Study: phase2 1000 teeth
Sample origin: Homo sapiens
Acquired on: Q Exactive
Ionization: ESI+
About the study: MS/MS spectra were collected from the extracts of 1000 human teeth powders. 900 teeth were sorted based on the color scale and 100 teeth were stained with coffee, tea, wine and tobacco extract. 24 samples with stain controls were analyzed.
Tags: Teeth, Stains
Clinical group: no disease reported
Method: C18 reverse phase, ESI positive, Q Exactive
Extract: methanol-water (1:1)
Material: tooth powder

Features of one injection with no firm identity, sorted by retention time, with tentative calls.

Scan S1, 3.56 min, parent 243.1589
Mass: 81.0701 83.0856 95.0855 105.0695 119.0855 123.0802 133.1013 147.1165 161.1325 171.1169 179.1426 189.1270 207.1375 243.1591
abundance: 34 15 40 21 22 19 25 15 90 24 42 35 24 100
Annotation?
A weak lead: FA 13:2;O2, C13H22O4, [M+H]+.
Annotated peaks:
- 243.1591 precursor
- 207.1375 C13H19O2+
- 189.1270 C13H17O+
- 179.1426 C12H19O+
- 171.1169 C13H15+
- 161.1325 C12H17+
- 147.1165 C11H15+
- 133.1013 C10H13+
- 123.0802 C8H11O+
- 119.0855 C9H11+
- 105.0695 C8H9+
- 95.0855 C7H11+
- 83.0856 C6H11+
- 81.0701 C6H9+

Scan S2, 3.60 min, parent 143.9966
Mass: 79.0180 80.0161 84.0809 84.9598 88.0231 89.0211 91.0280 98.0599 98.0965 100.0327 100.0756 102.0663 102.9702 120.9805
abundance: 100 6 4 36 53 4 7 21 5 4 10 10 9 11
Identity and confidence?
Fragments with one fitting formula: 79.0180 C5H3O+.

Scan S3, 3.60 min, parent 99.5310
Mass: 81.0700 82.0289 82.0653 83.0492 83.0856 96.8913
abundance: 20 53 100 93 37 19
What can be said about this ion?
No annotation.

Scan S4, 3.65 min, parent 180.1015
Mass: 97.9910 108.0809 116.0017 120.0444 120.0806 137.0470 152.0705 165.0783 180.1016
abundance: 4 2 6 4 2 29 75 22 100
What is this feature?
[M+H]+ of C10H13NO2; best candidate, uncertain: ethyl 4-(methylamino)benzoate, CCOC(=O)c1ccc(NC)cc1.
Chance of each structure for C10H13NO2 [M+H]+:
- ethyl 4-(methylamino)benzoate, CCOC(=O)c1ccc(NC)cc1: 0.54
- none of these: 0.46
Annotated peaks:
- 180.1016 precursor
- 165.0783 C9H11NO2+•
- 152.0705 C8H10NO2+
- 137.0470 C7H7NO2+•
- 120.0444 C7H6NO+

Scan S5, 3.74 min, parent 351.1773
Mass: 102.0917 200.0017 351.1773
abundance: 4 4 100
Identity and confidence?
The ion is C17H28NaO6+. This ion alone may not settle the call.

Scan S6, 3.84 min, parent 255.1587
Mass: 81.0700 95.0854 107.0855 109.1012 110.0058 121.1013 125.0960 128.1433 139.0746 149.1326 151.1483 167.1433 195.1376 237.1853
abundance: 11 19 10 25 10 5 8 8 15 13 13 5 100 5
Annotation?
Candidate ion formulas, none certain: C14H23O4+, score 0.86. Under C14H23O4+: assigned ions: 195.1376 C12H19O2+, 167.1433 C11H19O+, 151.1483 C11H19+, 149.1326 C11H17+, 139.0746 C8H11O2+, 125.0960 C8H13O+, 121.1013 C9H13+, 109.1012 C8H13+, 107.0855 C8H11+, 95.0854 C7H11+, 81.0700 C6H9+. Mass differences fit C2H4O2 to 195.1376, C6H10O4 to 109.1012.

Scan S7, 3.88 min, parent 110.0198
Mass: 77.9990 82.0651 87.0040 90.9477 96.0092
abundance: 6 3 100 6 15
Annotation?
Reads as magnesium adduct ion (MgC2H4N3O+).

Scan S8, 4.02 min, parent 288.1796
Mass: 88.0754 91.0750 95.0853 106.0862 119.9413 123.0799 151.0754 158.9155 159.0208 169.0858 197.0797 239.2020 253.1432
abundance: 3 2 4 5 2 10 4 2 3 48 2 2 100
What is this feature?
Likely formula C14H22O5 ([M+NH4]+, ion C14H26NO5+).
Annotated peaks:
- 253.1432 C14H21O4+
- 169.0858 C9H13O3+
- 123.0799 C8H11O+
- 95.0853 C7H11+

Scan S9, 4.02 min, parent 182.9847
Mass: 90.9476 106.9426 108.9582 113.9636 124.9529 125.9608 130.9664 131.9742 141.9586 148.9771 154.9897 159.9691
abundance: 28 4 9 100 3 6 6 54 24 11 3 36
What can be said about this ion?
Reads as iron adduct ion (FeC5H7N2O2+).

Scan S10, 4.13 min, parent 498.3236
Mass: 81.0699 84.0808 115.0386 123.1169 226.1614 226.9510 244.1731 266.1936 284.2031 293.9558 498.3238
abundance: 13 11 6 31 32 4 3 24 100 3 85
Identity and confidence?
Candidate ion formulas, none certain: C27H48NO5S+, score 0.71. If right, neutral C27H47NO5S, [M+H]+. Under C27H48NO5S+: fragments: 284.2031 C16H30NOS+, 266.1936 C16H28NS+, 226.1614 C13H24NS+, 123.1169 C9H15+, 115.0386 C5H7O3+, 84.0808 C5H10N+, 81.0699 C6H9+.

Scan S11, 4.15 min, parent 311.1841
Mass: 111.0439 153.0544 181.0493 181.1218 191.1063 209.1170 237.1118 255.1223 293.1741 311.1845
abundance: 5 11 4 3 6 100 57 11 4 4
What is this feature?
Best ion formula, uncertain: C17H27O5+.
Annotated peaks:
- 311.1845 precursor
- 293.1741 C17H25O4+
- 255.1223 C13H19O5+
- 237.1118 C13H17O4+
- 209.1170 C12H17O3+
- 191.1063 C12H15O2+
- 181.0493 C9H9O4+
- 153.0544 C8H9O3+
- 111.0439 C6H7O2+

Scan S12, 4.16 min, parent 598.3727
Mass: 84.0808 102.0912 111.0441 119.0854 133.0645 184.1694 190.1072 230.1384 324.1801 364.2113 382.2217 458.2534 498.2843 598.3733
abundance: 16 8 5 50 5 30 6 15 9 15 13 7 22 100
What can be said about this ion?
Candidate ion formulas, none certain: C35H52NO7+, score 0.28. Fragments with one fitting formula: 119.0854 C9H11+, 84.0808 C5H10N+. Commonly read as 84.0808 (lysine or pipecolate immonium), though other structures fit.

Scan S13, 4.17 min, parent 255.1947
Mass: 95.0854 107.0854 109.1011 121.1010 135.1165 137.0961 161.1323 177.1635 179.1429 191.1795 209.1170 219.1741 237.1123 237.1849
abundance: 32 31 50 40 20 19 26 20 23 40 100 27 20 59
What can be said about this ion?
The ion is C15H27O3+.
Annotated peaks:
- 237.1849 C15H25O2+
- 219.1741 C15H23O+
- 191.1795 C14H23+
- 179.1429 C12H19O+
- 177.1635 C13H21+
- 161.1323 C12H17+
- 137.0961 C9H13O+
- 135.1165 C10H15+
- 121.1010 C9H13+
- 109.1011 C8H13+
- 107.0854 C8H11+
- 95.0854 C7H11+

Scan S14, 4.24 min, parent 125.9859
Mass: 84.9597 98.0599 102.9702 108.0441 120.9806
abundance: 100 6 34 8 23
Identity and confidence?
Reads as calcium adduct ion (CaC3H4NO2+).

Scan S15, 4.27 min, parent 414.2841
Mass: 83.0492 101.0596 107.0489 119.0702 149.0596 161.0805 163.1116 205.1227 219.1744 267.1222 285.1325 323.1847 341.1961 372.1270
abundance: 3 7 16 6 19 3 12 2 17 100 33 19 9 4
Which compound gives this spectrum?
The ion is C22H40NO6+. Some main peaks are unassigned, so the spectrum may be mixed.

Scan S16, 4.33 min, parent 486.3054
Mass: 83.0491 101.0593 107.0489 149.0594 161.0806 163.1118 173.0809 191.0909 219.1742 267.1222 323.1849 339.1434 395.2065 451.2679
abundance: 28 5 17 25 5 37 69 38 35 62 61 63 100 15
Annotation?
Likely formula C25H40O8 ([M+NH4]+, ion C25H44NO8+).
Annotated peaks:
- 451.2679 C25H39O7+
- 323.1849 C18H27O5+
- 267.1222 C14H19O5+
- 219.1742 C15H23O+
- 191.0909 C8H15O5+
- 173.0809 C8H13O4+
- 163.1118 C11H15O+
- 161.0806 C7H13O4+
- 149.0594 C9H9O2+
- 107.0489 C7H7O+
- 101.0593 C5H9O2+
- 83.0491 C5H7O+

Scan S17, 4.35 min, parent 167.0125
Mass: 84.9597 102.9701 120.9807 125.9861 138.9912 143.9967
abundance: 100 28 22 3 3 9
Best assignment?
Reads as inorganic or metal-containing ion.

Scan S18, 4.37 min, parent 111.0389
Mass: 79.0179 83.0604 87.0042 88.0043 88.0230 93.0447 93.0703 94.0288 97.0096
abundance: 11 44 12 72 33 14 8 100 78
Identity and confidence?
Unknown.

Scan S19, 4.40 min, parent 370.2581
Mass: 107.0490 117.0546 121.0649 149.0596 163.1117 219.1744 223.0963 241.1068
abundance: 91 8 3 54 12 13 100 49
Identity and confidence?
The ion is C20H36NO5+.
Annotated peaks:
- 241.1068 C12H17O5+
- 219.1744 C15H23O+
- 163.1117 C11H15O+
- 149.0596 C9H9O2+
- 117.0546 C5H9O3+
- 107.0490 C7H7O+

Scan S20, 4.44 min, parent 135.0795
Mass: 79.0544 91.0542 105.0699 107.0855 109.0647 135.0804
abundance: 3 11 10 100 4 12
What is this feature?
Likely formula C9H10O ([M+H]+, ion C9H11O+).
Chance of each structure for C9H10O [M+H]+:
- 3,4-Dimethylbenzaldehyde, Cc1ccc(C=O)cc1C: 0.15
- 2,4-Dimethylbenzaldehyde, Cc1ccc(C=O)c(C)c1: 0.07
- 3,5-Dimethylbenzaldehyde, Cc1cc(C)cc(C=O)c1: 0.04
- none of these: 0.74
Annotated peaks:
- 135.0804 precursor
- 109.0647 C7H9O+
- 107.0855 C8H11+
- 105.0699 C8H9+
- 91.0542 C7H7+

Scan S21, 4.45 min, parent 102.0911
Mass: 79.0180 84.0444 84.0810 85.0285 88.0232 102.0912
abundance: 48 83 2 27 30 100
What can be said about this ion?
Best ion formula, uncertain: C5H12NO+.

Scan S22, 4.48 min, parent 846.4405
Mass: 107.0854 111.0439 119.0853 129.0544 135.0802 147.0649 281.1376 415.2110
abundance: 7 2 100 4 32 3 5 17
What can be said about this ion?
[2M+NH4]+ of C24H30O6; a weak lead is Dimethyldibenzylidene sorbitol, Cc1ccc(C2OC3COC(c4ccc(C)c(C)c4)OC3C(C(O)CO)O2)cc1C or something close to it. This ion alone may not settle the call.
Annotated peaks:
- 415.2110 C24H31O6+
- 281.1376 C15H21O5+
- 135.0802 C9H11O+
- 119.0853 C9H11+
- 107.0854 C8H11+

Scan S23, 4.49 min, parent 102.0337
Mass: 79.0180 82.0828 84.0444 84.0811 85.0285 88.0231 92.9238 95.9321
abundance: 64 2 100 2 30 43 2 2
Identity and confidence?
No annotation.

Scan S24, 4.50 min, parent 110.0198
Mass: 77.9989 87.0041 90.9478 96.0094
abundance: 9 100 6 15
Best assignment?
Reads as magnesium adduct ion (MgC2H4N3O+).

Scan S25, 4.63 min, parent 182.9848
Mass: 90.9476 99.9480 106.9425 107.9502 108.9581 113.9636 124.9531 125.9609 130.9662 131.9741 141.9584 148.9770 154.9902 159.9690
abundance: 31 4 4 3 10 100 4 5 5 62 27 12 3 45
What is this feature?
Reads as iron adduct ion (FeC5H7N2O2+).

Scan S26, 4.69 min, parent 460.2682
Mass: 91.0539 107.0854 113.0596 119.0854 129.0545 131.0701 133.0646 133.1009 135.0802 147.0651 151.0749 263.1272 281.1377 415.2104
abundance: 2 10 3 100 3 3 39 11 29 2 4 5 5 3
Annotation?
Likely formula C26H34O6 ([M+NH4]+, ion C26H38NO6+). A better scan would help confirm this.
Annotated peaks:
- 281.1377 C15H21O5+
- 263.1272 C15H19O4+
- 135.0802 C9H11O+
- 133.1009 C10H13+
- 133.0646 C9H9O+
- 119.0854 C9H11+
- 107.0854 C8H11+

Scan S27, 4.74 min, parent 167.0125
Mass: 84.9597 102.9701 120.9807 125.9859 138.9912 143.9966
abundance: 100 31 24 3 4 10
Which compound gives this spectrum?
Reads as inorganic or metal-containing ion.

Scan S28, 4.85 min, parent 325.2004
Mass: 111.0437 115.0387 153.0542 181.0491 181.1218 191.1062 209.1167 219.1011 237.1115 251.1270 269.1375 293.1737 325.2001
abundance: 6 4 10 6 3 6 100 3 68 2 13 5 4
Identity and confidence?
Likely formula C18H28O5 ([M+H]+, ion C18H29O5+).
Annotated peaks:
- 325.2001 precursor
- 293.1737 C17H25O4+
- 269.1375 C14H21O5+
- 237.1115 C13H17O4+
- 209.1167 C12H17O3+
- 191.1062 C12H15O2+
- 181.0491 C9H9O4+
- 153.0542 C8H9O3+
- 111.0437 C6H7O2+

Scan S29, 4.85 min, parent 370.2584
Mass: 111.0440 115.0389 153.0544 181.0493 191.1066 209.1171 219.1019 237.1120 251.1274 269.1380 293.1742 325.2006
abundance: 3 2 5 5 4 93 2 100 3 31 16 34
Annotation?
Best ion formula, uncertain: C20H36NO5+.
Annotated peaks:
- 325.2006 C18H29O5+
- 293.1742 C17H25O4+
- 269.1380 C14H21O5+
- 209.1171 C12H17O3+
- 181.0493 C9H9O4+
- 153.0544 C8H9O3+
